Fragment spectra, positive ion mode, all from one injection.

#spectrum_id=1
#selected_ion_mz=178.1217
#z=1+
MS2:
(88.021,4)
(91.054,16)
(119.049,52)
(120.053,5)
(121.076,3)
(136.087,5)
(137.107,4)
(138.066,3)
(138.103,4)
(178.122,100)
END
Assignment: By mass alone: 137.107 C8H13N2+, 136.087 C7H10N3+, 121.076 C7H9N2+, 91.054 C7H7+. Observed at 701 s.

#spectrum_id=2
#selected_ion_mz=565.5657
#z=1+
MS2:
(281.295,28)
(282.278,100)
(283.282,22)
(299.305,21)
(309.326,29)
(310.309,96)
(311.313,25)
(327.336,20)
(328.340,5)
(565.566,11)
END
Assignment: Unassigned. Observed at 664 s.

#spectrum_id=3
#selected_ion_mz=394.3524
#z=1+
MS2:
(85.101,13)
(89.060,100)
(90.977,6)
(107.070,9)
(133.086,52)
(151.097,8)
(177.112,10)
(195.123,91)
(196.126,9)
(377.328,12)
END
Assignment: By mass alone: 107.070 C4H11O3+, 89.060 C4H9O2+, 85.101 C6H13+. Observed at 666 s.

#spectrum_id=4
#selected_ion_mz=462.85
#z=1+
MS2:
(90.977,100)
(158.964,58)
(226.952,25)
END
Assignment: Probably not a sample metabolite as such: salt cluster ion, C4H8O10Cl2Na6K+. Estimated probability 0.87. Observed at 711 s.

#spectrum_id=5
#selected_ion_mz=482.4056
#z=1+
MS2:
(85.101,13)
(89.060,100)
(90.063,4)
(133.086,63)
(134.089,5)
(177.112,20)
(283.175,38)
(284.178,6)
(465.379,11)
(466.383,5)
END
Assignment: By mass alone: 89.060 C4H9O2+, 85.101 C6H13+. Observed at 662 s.

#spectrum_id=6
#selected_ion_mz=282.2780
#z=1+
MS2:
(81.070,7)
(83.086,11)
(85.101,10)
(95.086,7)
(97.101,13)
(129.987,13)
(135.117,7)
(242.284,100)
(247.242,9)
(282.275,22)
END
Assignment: By mass alone: 97.101 C7H13+, 95.086 C7H11+, 85.101 C6H13+, 83.086 C6H11+, 81.070 C6H9+. Observed at 695 s.

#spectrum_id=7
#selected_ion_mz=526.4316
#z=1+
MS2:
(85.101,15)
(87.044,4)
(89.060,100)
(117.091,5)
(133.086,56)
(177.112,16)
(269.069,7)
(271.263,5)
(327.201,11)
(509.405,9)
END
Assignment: By mass alone: 89.060 C4H9O2+, 85.101 C6H13+. Observed at 665 s.

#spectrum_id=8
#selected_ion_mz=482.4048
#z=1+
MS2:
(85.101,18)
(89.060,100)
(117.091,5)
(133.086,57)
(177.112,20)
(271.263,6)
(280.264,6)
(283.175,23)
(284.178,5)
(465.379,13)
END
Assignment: By mass alone: 89.060 C4H9O2+, 85.101 C6H13+. Observed at 668 s.

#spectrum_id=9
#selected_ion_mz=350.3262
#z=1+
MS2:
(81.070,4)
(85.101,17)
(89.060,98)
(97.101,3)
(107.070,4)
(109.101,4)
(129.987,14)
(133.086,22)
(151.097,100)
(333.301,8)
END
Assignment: By mass alone: 89.060 C4H9O2+, 85.101 C6H13+. Observed at 670 s.

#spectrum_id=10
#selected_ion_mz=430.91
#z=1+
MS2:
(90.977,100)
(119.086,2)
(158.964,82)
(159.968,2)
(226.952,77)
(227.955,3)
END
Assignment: Likely inorganic or metal-containing ion. Estimated probability 0.80. Observed at 703 s.

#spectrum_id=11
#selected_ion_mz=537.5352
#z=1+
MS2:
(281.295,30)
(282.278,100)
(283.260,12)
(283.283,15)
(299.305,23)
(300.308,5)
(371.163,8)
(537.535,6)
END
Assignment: No confident match or formula. Observed at 686 s.

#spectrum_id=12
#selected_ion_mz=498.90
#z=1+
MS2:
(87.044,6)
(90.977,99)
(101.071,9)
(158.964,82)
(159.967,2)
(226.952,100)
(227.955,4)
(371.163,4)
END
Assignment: Probably not a sample metabolite as such: salt cluster ion, C7H3O10F6Na6+. Estimated probability 0.96. Observed at 695 s.

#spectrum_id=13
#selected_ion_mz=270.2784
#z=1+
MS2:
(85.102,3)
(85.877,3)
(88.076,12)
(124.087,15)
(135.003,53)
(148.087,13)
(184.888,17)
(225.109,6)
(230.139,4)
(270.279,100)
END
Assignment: By mass alone: 88.076 C4H10NO+, 85.102 C6H13+. Observed at 689 s.

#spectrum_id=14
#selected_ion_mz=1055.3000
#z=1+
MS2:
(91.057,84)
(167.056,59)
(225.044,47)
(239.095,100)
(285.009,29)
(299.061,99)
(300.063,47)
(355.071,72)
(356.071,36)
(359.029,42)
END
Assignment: Likely siloxane background ion. Estimated probability 0.95. Observed at 712 s.

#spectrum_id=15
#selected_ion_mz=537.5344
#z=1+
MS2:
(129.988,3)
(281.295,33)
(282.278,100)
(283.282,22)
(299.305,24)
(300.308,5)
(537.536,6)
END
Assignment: Unassigned. Observed at 698 s.

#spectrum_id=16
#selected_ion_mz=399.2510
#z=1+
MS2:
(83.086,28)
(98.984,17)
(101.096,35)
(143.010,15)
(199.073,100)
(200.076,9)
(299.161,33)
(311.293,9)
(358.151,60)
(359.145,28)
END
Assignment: By mass alone: 83.086 C6H11+. Observed at 660 s.

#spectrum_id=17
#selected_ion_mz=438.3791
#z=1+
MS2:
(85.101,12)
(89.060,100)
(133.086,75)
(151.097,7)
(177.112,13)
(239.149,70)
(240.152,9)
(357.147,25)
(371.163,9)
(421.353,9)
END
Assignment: By mass alone: 89.060 C4H9O2+, 85.101 C6H13+. Observed at 661 s.

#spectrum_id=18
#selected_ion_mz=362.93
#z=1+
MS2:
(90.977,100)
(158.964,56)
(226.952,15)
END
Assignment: Probably not a sample metabolite as such: salt cluster ion, C2H9O10SNa6+. Estimated probability 0.97. Observed at 713 s.

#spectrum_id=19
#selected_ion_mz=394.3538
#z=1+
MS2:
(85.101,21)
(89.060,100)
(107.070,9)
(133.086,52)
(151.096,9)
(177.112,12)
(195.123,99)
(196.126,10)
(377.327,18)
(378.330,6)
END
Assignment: By mass alone: 107.070 C4H11O3+, 89.060 C4H9O2+, 85.101 C6H13+. Observed at 660 s.

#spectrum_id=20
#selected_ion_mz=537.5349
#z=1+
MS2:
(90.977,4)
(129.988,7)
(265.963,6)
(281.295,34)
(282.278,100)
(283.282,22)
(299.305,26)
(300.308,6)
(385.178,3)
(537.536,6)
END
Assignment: Unknown. Observed at 704 s.

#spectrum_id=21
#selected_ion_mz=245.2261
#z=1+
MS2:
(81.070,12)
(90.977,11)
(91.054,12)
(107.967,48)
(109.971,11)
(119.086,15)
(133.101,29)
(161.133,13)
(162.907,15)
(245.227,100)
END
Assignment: By mass alone: 161.133 C12H17+, 133.101 C10H13+, 119.086 C9H11+, 91.054 C7H7+, 81.070 C6H9+. Observed at 679 s.

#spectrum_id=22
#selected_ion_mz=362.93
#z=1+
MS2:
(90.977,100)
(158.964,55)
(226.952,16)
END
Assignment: Probably not a sample metabolite as such: salt cluster ion, C2H9O10SNa6+. Estimated probability 0.97. Observed at 707 s.

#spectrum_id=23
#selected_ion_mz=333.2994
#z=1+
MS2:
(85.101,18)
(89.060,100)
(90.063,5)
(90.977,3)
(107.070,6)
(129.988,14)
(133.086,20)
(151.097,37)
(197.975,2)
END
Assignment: By mass alone: 107.070 C4H11O3+, 89.060 C4H9O2+, 85.101 C6H13+. Observed at 668 s.

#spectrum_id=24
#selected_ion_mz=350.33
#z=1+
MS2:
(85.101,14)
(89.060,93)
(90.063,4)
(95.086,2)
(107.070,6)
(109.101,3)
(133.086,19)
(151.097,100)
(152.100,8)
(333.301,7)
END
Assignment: By mass alone: 107.070 C4H11O3+, 89.060 C4H9O2+, 85.101 C6H13+. Observed at 664 s.

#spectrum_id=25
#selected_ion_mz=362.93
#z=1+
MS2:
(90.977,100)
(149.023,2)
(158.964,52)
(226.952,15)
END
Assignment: Probably not a sample metabolite as such: salt cluster ion, C2H9O10SNa6+. Estimated probability 0.97. Observed at 695 s.

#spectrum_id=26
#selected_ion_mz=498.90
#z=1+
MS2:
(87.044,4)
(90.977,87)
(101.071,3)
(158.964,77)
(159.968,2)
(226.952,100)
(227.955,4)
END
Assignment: Probably not a sample metabolite as such: salt cluster ion, C7H3O10F6Na6+. Estimated probability 0.96. Observed at 709 s.

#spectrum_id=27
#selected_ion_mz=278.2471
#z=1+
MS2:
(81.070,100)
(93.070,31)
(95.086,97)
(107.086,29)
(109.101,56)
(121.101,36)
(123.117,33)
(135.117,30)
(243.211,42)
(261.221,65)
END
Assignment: By mass alone: 135.117 C10H15+, 123.117 C9H15+, 121.101 C9H13+, 109.101 C8H13+, 107.086 C8H11+, 95.086 C7H11+, 93.070 C7H9+, 81.070 C6H9+. Observed at 660 s.

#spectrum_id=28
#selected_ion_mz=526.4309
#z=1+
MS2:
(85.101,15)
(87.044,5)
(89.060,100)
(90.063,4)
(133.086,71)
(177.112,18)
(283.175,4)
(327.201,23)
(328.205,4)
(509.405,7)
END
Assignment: By mass alone: 89.060 C4H9O2+, 85.101 C6H13+. Observed at 659 s.

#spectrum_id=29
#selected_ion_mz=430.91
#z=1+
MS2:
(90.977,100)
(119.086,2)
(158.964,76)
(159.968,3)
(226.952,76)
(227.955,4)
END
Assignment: Likely inorganic or metal-containing ion. Estimated probability 0.80. Observed at 710 s.

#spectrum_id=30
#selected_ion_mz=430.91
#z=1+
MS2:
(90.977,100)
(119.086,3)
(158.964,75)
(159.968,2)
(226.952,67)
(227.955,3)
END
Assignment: Likely inorganic or metal-containing ion. Estimated probability 0.80. Observed at 697 s.

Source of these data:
Source given for the study: environmental samples
Acquired on: Q Exactive
Preparation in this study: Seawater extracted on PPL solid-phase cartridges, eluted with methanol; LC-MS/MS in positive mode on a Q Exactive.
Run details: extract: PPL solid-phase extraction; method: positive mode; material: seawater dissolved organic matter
Dataset: Marine DOM Hawaii K-Bay Survey
